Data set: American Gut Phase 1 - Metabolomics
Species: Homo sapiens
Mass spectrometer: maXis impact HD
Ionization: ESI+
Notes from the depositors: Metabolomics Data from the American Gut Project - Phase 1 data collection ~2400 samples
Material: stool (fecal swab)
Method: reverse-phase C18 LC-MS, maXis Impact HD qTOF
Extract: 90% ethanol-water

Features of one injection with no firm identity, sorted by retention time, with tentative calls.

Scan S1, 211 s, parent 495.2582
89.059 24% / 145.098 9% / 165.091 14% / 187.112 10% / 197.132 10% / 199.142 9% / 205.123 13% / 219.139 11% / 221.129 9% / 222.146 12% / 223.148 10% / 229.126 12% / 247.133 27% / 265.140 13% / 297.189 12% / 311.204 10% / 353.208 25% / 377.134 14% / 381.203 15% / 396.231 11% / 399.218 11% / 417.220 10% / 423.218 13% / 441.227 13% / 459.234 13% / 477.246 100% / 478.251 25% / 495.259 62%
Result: Ion formula probably C26H39O9+. Confidence 0.60.
Fragment ions: 495.259: C26H39O9+ (precursor) | 477.246: C26H37O8+ (H2O lost) | 459.234: C26H35O7+ (2 H2O lost) | 441.227: C26H33O6+ (3 H2O lost) | 423.218: C26H31O5+ (H8O4 lost) | 399.218: C24H31O5+ (C2H8O4 lost) | 381.203: C24H29O4+ | 353.208: C23H29O3+ | 311.204: C14H31O7+ | 297.189: C13H29O7+ | 247.133: C15H19O3+ | 223.148: C17H19+ | 219.139: C14H19O2+ | 205.123: C13H17O2+ | 197.132: C15H17+ | 187.112: C13H15O+ | 165.091: C10H13O2+ | 89.059: C4H9O2+

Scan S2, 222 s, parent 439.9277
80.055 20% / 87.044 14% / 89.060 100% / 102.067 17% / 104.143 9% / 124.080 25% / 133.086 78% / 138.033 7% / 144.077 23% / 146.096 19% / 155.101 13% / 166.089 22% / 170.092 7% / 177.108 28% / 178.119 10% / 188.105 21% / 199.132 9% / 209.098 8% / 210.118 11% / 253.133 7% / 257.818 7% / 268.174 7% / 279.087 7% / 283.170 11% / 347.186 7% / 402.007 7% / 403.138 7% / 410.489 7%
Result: Fragments with one fitting formula: 146.096 C10H12N+, 133.086 C6H13O3+, 89.060 C4H9O2+, 87.044 C4H7O2+. Often a marker: 133.086 (polyethylene glycol unit), 89.060 (polyethylene glycol unit); isomers are possible.

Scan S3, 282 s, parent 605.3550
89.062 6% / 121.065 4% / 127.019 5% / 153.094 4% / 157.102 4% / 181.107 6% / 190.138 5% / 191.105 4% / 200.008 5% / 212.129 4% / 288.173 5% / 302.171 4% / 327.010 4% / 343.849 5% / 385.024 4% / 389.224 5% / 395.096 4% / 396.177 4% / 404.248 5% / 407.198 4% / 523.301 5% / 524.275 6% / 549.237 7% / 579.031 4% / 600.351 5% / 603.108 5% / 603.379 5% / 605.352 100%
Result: Ion formula probably C34H50N2NaO6+. Another ion of the same compound would help confirm this.

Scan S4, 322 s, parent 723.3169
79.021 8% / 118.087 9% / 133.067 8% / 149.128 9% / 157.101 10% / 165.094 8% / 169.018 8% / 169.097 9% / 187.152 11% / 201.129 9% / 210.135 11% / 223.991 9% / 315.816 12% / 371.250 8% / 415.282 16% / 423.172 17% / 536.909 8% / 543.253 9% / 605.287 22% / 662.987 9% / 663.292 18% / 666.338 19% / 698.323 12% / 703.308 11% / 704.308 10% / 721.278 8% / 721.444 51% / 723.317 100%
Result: Ion formula probably C34H52NaO15+. This scan alone may not settle the call.

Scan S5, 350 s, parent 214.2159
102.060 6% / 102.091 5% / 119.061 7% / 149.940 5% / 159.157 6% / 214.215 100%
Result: Ion formula probably C13H28NO+. This scan alone may not settle the call.

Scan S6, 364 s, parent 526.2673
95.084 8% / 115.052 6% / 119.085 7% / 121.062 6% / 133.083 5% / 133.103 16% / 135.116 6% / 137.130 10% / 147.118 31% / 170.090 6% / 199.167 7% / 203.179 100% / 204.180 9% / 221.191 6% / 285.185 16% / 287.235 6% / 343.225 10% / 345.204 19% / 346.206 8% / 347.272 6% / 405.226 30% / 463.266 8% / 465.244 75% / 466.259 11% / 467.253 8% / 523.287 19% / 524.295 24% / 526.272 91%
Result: Fragments with one fitting formula: 135.116 C10H15+, 119.085 C9H11+.

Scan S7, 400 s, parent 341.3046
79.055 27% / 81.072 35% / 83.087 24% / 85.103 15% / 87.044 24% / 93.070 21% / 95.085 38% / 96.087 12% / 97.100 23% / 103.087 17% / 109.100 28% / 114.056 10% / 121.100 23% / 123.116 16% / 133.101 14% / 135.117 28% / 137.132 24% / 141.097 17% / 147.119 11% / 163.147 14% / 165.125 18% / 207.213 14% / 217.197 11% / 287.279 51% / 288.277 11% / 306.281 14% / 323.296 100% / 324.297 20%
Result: The ion is C21H41O3+. This scan alone may not settle the call.

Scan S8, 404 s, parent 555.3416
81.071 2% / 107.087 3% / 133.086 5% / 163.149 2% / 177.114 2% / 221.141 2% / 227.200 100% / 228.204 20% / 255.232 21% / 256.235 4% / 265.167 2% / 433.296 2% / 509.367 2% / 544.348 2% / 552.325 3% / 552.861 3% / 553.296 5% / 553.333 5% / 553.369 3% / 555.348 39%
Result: Ion formula probably C28H53NaO7P+. Another ion of the same compound would help confirm this. Confidence 0.56.
Fragment ions: 255.232: C16H31O2+ | 227.200: C14H27O2+

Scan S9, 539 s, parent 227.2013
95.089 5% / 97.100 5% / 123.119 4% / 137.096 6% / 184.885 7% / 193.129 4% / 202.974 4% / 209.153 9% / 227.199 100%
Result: Ion formula probably C14H27O2+. This scan alone may not settle the call.

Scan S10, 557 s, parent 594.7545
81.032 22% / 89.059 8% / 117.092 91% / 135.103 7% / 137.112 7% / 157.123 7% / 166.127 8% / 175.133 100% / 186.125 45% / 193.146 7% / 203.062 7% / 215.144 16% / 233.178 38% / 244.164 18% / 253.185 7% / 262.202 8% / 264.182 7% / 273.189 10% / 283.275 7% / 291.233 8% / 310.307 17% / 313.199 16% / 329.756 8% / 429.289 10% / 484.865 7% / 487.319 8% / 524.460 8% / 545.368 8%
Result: Fragments with one fitting formula: 89.059 C4H9O2+.

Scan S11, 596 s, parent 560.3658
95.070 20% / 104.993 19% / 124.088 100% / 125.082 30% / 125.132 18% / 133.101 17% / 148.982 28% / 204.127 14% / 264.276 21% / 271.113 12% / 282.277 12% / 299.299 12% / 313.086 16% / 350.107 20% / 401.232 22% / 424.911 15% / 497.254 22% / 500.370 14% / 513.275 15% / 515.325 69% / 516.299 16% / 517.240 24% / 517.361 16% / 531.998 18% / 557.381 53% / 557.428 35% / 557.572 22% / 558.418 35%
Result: Neutral losses: HNCO to 517.361. Fragments with one fitting formula: 133.101 C10H13+, 125.132 C9H17+.

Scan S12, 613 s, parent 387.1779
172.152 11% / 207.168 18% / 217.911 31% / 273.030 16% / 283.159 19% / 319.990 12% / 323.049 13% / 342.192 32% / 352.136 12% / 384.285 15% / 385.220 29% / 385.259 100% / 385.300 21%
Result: Ion formula probably C20H28NaO6+.
